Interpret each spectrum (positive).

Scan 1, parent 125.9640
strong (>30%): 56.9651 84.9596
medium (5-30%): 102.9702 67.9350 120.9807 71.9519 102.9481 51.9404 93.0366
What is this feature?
Likely inorganic or metal-containing ion. Confidence 0.80. RT 61 s.

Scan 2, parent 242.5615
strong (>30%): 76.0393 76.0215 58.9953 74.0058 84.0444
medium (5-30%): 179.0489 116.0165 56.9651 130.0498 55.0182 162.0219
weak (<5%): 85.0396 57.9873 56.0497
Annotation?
No confident formula. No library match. RT 86 s.

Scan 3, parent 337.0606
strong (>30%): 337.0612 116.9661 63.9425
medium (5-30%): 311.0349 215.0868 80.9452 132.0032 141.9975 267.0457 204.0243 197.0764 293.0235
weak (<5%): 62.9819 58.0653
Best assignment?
Fragments with one fitting formula: 58.0653 C3H8N+. No confident formula. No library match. RT 93 s.

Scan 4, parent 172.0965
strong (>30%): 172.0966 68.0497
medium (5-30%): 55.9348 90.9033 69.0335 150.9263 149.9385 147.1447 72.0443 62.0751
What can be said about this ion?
Composition C8H14NO3+; not identified further. RT 130 s.

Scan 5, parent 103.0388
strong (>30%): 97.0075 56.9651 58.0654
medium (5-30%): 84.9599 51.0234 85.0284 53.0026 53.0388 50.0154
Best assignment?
Likely formula C4H6O3 ([M+H]+, ion C4H7O3+). Some main peaks are unassigned, so the spectrum may be mixed. RT 182 s.

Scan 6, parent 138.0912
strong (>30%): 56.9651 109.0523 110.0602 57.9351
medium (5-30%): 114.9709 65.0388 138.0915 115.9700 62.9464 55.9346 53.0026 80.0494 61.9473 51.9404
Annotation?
Composition C8H12NO+; not identified further. Another ion of the same compound would help confirm this. Some main peaks are unassigned, so the spectrum may be mixed. RT 182 s.

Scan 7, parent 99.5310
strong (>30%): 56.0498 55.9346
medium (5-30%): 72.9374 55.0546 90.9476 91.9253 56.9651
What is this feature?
No confident formula. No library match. RT 197 s.

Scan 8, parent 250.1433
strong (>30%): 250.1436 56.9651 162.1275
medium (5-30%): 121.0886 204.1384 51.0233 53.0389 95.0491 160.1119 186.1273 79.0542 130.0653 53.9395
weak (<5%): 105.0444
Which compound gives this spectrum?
Composition C14H20NO3+; not identified further. Class: Carboxylic acids and derivatives. Confidence 0.98. RT 242 s.
Assigned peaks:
- 51.0233 C4H3+
- 53.0389 C4H5+
- 79.0542 C6H7+
- 95.0491 C6H7O+
- 121.0886 C8H11N+•
- 130.0653 C9H8N+
- 160.1119 C11H14N+ (C3H6O3 lost)
- 162.1275 C11H16N+ (C3H4O3 lost)
- 186.1273 C13H16N+ (CH2O2 + H2O lost)
- 204.1384 C13H18NO+ (CH2O2 lost)
- 250.1436 C14H20NO3+ (precursor)

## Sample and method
Species: Homo sapiens
MS platform: Q Exactive
Material: plasma
Clinical group: first episode psychosis
Data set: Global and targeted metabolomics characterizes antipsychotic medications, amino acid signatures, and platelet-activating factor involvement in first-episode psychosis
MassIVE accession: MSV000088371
